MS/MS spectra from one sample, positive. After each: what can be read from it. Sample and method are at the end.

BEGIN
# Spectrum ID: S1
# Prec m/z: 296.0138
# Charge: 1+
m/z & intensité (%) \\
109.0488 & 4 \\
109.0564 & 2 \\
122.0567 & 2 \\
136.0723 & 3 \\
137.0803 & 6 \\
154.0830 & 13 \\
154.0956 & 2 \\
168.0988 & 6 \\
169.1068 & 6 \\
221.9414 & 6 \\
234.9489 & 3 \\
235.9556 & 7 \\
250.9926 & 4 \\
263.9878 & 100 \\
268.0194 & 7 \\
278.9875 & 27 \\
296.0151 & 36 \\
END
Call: Losses from the precursor: NH3 to 278.9875, CH4O to 263.9878. Ranked ion formulas (unconfirmed): C13H11ClNO3S+ 0.24; C6H12NNaO9P+ 0.13. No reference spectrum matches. Elutes at 11.4 min.

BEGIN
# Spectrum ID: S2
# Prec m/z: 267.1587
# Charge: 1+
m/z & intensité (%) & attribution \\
97.0643 & 18 & C6H9O+ \\
139.0748 & 11 & C8H11O2+ \\
147.0791 & 14 &  \\
151.0751 & 16 & C9H11O2+ \\
151.1109 & 11 & C10H15O+ \\
161.1317 & 14 & C12H17+ \\
189.1274 & 19 & C13H17O+ loss of C2H6O3 \\
193.1217 & 18 & C12H17O2+ loss of C3H6O2 \\
207.1376 & 100 & C13H19O2+ loss of C2H4O2 \\
209.1316 & 11 &  \\
211.1104 & 14 &  \\
217.1218 & 46 & C14H17O2+ loss of CH6O2 \\
221.1345 & 19 &  \\
225.1277 & 17 &  \\
235.1324 & 77 & C14H19O3+ loss of CH4O \\
239.0806 & 11 &  \\
239.1164 & 32 &  \\
239.1418 & 17 &  \\
249.1267 & 12 &  \\
249.1465 & 77 &  \\
252.1128 & 14 &  \\
267.1571 & 18 & precursor \\
END
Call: Ion C15H23O4+, likely [M+H]+ of C15H22O4; structure open. (p = 0.82). Elutes at 12.0 min.

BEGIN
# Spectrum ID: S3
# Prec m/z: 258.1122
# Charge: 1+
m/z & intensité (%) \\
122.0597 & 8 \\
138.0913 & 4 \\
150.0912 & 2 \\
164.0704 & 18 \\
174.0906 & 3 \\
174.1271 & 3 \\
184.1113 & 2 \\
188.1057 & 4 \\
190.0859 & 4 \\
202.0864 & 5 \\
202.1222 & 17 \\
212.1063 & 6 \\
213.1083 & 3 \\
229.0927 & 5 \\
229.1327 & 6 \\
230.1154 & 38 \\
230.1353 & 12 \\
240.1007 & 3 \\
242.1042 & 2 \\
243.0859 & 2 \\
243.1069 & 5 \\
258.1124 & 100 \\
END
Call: Ion C15H16NO3+, likely [M+H]+ of C15H15NO3; structure open. Elutes at 11.3 min.

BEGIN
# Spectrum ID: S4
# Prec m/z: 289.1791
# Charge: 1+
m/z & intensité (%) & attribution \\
107.0854 & 33 & C8H11+ \\
145.1007 & 29 & C11H13+ \\
147.0797 & 28 & C10H11O+ \\
147.1164 & 28 & C11H15+ \\
157.1007 & 37 & C12H13+ \\
183.1162 & 34 & C14H15+ \\
187.1114 & 61 & C13H15O+ \\
195.1162 & 29 & C15H15+ loss of C3H10O3 \\
201.1273 & 33 & C14H17O+ loss of C4H8O2 \\
211.1481 & 73 & C16H19+ loss of C2H6O3 \\
215.1055 & 39 & C14H15O2+ loss of C4H10O \\
225.1620 & 34 &  \\
229.1212 & 75 & C15H17O2+ loss of C3H8O \\
229.1575 & 49 & C16H21O+ loss of C2H4O2 \\
231.1374 & 43 & C15H19O2+ loss of C3H6O \\
243.1744 & 36 & C17H23O+ loss of CH2O2 \\
243.2090 & 34 &  \\
253.1589 & 100 & C18H21O+ loss of 2 H2O \\
261.1273 & 34 &  \\
271.1704 & 75 &  \\
271.2059 & 67 &  \\
289.1812 & 76 & precursor \\
END
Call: Ion C18H25O3+, likely [M+H]+ of C18H24O3; structure open. (p = 0.84). Elutes at 17.1 min.
Structure candidates for C18H24O3 [M+H]+, most likely first: Refisolone, CC12CCC3C(CCC4=CC(=O)CCC43O)C1CC1OC12 (0.06); CCC=CCC1C(=O)C=CC1C=C=CCCCCC(=O)O (0.06); other (0.88)

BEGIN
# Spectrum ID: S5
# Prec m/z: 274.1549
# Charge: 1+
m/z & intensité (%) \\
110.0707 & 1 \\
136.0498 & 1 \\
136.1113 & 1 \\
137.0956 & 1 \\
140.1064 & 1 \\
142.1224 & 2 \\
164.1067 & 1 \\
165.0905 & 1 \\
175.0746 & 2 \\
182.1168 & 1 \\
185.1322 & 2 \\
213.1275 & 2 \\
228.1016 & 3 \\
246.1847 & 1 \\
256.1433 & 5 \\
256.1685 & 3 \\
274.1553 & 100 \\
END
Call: Losses from the precursor: H2O to 256.1433. Small ions: 164.1067 C10H14NO+, 142.1224 C8H16NO+, 140.1064 C8H14NO+, 137.0956 C9H13O+, 110.0707 C5H8N3+. No formula scored well. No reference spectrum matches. Elutes at 10.7 min.

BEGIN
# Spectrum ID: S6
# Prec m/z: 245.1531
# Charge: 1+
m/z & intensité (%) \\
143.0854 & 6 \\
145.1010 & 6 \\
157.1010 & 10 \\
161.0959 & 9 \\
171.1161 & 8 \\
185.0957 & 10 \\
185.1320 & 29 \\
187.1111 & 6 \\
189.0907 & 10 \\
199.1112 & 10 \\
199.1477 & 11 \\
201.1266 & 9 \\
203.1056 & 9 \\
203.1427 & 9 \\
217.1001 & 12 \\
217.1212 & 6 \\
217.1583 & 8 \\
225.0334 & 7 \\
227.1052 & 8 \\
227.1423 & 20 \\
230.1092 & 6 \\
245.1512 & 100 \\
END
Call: Losses from the precursor: H2O to 227.1423, CH2O2 to 199.1477, C2H6O to 199.1112, C2H4O2 to 185.1320. Small ions: 171.1161 C13H15+, 157.1010 C12H13+, 145.1010 C11H13+, 143.0854 C11H11+. No formula scored well. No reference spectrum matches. Elutes at 12.2 min.

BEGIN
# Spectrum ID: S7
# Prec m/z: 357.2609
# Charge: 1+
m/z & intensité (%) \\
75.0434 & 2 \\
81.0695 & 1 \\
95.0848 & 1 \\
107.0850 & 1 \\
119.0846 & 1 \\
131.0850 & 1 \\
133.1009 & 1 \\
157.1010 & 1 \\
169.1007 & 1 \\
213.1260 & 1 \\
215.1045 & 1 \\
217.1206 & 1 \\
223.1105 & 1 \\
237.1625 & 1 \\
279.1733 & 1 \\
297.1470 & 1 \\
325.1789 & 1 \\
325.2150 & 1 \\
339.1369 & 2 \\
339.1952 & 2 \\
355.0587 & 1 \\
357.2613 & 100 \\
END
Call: Ion formula C18H38NaO5+; adduct and structure open. Another ion of the same compound would help confirm this. Elutes at 18.4 min.

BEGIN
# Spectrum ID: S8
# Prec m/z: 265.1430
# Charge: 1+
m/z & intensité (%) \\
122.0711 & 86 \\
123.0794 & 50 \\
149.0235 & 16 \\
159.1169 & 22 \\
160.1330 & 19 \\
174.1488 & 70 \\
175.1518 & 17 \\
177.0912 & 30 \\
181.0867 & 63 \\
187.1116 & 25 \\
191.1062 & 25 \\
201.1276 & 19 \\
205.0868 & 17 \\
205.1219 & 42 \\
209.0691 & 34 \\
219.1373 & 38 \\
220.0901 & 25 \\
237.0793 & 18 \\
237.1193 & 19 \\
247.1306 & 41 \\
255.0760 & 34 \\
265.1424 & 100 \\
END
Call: Ion formula C15H21O4+; adduct and structure open. A better scan would help confirm this. Elutes at 11.2 min.

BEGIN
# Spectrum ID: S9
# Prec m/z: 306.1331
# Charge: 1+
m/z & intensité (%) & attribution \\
200.1056 & 3 &  \\
202.1215 & 2 &  \\
228.1015 & 100 & C14H14NO2+ loss of C2H6O3 \\
246.1109 & 3 &  \\
246.1491 & 3 &  \\
256.0965 & 4 & C15H14NO3+ loss of CH6O2 \\
257.0786 & 3 &  \\
260.1638 & 5 &  \\
274.1069 & 8 & C15H16NO4+ loss of CH4O \\
288.1592 & 5 &  \\
288.1946 & 2 &  \\
END
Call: Ion C16H20NO5+, likely [M+H]+ of C16H19NO5; structure open. (p = 0.89). Elutes at 10.8 min.
Structure candidates for C16H19NO5 [M+H]+, most likely first: COC1C=CC2=CC(=O)N3CCC4(O)COC(=O)CC4C23C1 (0.23); COC(=O)C12CC(C)C(O)C(Cc3nc(OC)ccc31)C2=O (0.03); other (0.74)

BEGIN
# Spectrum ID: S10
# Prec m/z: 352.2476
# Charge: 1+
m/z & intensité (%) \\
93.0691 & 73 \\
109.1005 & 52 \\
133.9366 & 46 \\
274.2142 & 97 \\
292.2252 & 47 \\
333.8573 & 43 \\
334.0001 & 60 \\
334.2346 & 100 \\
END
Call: Ion formula probably C20H34NO4+. Elutes at 13.4 min.

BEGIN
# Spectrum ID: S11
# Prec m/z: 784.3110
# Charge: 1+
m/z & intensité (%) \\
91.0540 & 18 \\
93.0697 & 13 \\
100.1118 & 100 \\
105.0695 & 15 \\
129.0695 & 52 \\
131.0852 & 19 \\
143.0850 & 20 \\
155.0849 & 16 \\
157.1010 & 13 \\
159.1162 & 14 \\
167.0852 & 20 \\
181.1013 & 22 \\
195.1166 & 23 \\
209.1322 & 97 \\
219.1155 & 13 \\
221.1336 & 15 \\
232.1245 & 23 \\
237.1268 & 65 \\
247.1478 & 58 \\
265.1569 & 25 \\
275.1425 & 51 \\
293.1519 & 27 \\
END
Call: Small ions: 159.1162 C12H15+, 157.1010 C12H13+, 155.0849 C12H11+, 143.0850 C11H11+, 131.0852 C10H11+, 129.0695 C10H9+, 105.0695 C8H9+, 100.1118 C6H14N+, 93.0697 C7H9+, 91.0540 C7H7+. No formula scored well. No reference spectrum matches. Elutes at 19.1 min.

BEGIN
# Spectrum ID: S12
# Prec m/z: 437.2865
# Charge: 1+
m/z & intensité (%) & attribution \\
54.9107 & 1 &  \\
95.0855 & 2 & C7H11+ \\
109.1006 & 2 & C8H13+ \\
121.0652 & 2 & C8H9O+ \\
121.1014 & 2 & C9H13+ \\
123.1163 & 3 & C9H15+ \\
133.1008 & 3 & C10H13+ \\
135.1172 & 1 & C10H15+ \\
137.0960 & 2 & C9H13O+ \\
147.1167 & 1 & C11H15+ \\
157.1006 & 2 & C12H13+ \\
161.0959 & 1 & C11H13O+ \\
185.1328 & 2 & C14H17+ \\
221.1329 & 1 & C17H17+ \\
239.1434 & 2 & C17H19O+ \\
253.1600 & 2 &  \\
261.7918 & 1 &  \\
293.1723 & 3 & C15H26NaO4+ \\
311.1826 & 32 & C15H28NaO5+ \\
333.2049 & 4 &  \\
419.2782 & 8 &  \\
437.2861 & 100 & precursor \\
END
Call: Ion C23H42NaO6+, likely [M+Na]+ of C23H42O6; structure open. (p = 0.90). Elutes at 19.4 min.
Structure candidates for C23H42O6 [M+Na]+, most likely first: CC(C)CC1OC(=O)C(C)C(O)C(C)C(O)C(C)CC(C)C(=O)C(C)C(O)C1C (0.09); CCC1OC(=O)C(C)C(C)C(C)C(C)C(C)(O)CC(C)C(=O)C(C)C(O)C1(C)O (0.05); CCC(C)C1OC(=O)C(C)C(O)C(C)C(O)C(C)CC(C)C(=O)C(C)C(O)C1C (0.03); other (0.83)

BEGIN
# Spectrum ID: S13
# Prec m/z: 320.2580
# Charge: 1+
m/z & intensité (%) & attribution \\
100.0754 & 38 & C5H10NO+ \\
163.1101 & 18 &  \\
191.1065 & 100 & C12H15O2+ \\
264.1939 & 12 &  \\
302.2004 & 40 &  \\
320.2548 & 41 & precursor \\
END
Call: Ion C20H34NO2+, likely [M+H]+ of C20H33NO2; structure open. (p = 0.89). Elutes at 19.3 min.

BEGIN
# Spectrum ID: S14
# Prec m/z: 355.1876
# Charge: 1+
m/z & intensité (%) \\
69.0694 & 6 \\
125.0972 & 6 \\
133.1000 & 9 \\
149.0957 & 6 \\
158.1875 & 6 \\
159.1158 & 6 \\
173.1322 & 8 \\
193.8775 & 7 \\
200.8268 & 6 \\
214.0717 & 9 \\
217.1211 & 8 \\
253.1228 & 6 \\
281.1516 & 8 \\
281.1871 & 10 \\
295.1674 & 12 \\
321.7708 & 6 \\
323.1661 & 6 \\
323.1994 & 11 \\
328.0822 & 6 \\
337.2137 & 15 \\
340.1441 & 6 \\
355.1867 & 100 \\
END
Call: Ion formula probably C20H28NaO4+. A better scan would help confirm this. Elutes at 19.3 min.

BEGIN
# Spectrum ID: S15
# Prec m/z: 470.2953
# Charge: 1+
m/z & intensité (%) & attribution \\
59.0489 & 40 & C3H7O+ \\
103.0749 & 17 & C5H11O2+ \\
117.0906 & 8 & C6H13O2+ \\
131.0701 & 100 & C6H11O3+ \\
150.0906 & 7 & C9H12NO+ \\
END
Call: Ion C21H44NO10+, likely [M+NH4]+ of C21H40O10; structure open. (p = 0.82). Elutes at 11.7 min.

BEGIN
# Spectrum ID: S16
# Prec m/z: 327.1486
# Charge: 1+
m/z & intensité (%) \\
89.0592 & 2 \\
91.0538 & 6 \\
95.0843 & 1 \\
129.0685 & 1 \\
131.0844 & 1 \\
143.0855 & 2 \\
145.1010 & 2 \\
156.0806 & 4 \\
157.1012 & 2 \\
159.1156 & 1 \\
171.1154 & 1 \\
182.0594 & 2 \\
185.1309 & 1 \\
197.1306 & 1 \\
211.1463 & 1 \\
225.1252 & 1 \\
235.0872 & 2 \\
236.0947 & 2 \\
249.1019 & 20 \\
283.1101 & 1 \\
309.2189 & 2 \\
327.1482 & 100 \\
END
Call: Losses from the precursor: C6H6 to 249.1019. Small ions: 157.1012 C12H13+, 156.0806 C11H10N+, 145.1010 C11H13+, 143.0855 C11H11+, 91.0538 C7H7+, 89.0592 C4H9O2+. Ranked ion formulas (unconfirmed): C22H19N2O+ 0.41. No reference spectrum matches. Elutes at 17.6 min.

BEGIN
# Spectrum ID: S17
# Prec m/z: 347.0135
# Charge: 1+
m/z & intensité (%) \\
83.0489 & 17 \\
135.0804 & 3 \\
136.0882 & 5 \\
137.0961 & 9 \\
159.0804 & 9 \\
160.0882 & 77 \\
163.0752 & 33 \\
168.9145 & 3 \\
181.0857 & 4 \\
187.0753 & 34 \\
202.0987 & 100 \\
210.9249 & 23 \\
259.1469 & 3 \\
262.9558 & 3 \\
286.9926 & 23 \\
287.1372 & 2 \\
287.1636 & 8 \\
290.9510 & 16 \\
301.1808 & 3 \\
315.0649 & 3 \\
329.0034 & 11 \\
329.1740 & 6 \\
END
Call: Losses from the precursor: H2O to 329.0034, C4H8 to 290.9510, C2H4O2 to 286.9926. Small ions: 137.0961 C9H13O+, 83.0489 C5H7O+. No formula scored well. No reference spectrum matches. Elutes at 13.5 min.

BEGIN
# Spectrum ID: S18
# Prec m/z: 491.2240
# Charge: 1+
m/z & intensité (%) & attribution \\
93.0694 & 2 &  \\
109.1013 & 2 &  \\
119.0850 & 2 &  \\
129.0520 & 19 & C4H10NaO3+ \\
149.0952 & 3 & C10H13O+ \\
151.0751 & 3 &  \\
161.0954 & 2 &  \\
163.1118 & 2 &  \\
165.0911 & 2 &  \\
269.0778 & 6 & C14H14NaO4+ \\
375.1411 & 73 & C18H24NaO7+ \\
376.1461 & 2 &  \\
403.1699 & 3 &  \\
491.2238 & 100 & precursor \\
END
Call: Ion formula probably C24H36NaO9+. (p = 0.89). Elutes at 12.7 min.

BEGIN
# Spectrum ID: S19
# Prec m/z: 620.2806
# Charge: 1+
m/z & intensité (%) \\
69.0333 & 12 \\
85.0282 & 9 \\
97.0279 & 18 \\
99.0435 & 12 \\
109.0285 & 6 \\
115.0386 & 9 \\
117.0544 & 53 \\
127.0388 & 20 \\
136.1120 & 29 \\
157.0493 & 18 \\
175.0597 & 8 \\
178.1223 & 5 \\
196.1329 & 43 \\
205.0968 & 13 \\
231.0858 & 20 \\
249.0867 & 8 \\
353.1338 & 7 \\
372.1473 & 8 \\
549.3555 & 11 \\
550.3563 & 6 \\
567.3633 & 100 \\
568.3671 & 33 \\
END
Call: Small ions: 157.0493 C7H9O4+, 136.1120 C9H14N+, 127.0388 C6H7O3+, 117.0544 C5H9O3+, 115.0386 C5H7O3+, 109.0285 C6H5O2+, 99.0435 C5H7O2+, 97.0279 C5H5O2+, 85.0282 C4H5O2+, 69.0333 C4H5O+. No formula scored well. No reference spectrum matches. Elutes at 12.1 min.

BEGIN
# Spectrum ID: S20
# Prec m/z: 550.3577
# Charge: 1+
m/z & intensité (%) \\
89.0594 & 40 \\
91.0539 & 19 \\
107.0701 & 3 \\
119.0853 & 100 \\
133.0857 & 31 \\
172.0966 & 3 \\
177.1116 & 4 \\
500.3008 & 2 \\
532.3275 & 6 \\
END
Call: Ranked ion formulas (unconfirmed): C27H52NO10+ 0.81. If C27H52NO10+: assigned ions: 133.0857 C6H13O3+, 119.0853 C9H11+, 91.0539 C7H7+, 89.0594 C4H9O2+. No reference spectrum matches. Elutes at 12.9 min.

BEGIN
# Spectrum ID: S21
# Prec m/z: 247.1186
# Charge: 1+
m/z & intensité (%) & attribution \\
145.1015 & 3 &  \\
159.1168 & 3 &  \\
173.0962 & 3 &  \\
173.1324 & 3 &  \\
187.0885 & 2 &  \\
187.1116 & 6 &  \\
187.1478 & 2 &  \\
189.0907 & 2 &  \\
190.0975 & 100 & C10H12N3O+ loss of C2H3NO \\
201.0902 & 2 &  \\
201.1273 & 5 &  \\
205.0980 & 5 &  \\
205.1219 & 3 &  \\
229.1221 & 5 &  \\
229.1575 & 2 &  \\
233.0918 & 5 &  \\
END
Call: Ion C12H15N4O2+, likely [M+H]+ of C12H14N4O2; structure open. (p = 0.87). Elutes at 10.8 min.

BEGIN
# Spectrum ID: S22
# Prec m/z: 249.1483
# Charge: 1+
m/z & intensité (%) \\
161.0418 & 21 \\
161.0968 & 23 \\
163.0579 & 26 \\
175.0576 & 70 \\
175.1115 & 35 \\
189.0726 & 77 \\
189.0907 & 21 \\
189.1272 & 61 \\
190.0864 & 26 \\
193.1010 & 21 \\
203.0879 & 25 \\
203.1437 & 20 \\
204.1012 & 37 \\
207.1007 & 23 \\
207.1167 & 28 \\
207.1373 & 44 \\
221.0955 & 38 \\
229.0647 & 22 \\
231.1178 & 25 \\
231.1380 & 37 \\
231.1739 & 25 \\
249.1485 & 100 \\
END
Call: Ion C15H21O3+, likely [M+H]+ of C15H20O3; structure open. Elutes at 14.7 min.

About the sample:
Source given for the study: environmental samples
Instrument: Q Exactive
Preparation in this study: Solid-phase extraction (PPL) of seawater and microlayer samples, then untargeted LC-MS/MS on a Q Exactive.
Setting: seaspray mesocosm
Extract: solid-phase extraction (PPL)
Material: dissolved organic matter
Dataset: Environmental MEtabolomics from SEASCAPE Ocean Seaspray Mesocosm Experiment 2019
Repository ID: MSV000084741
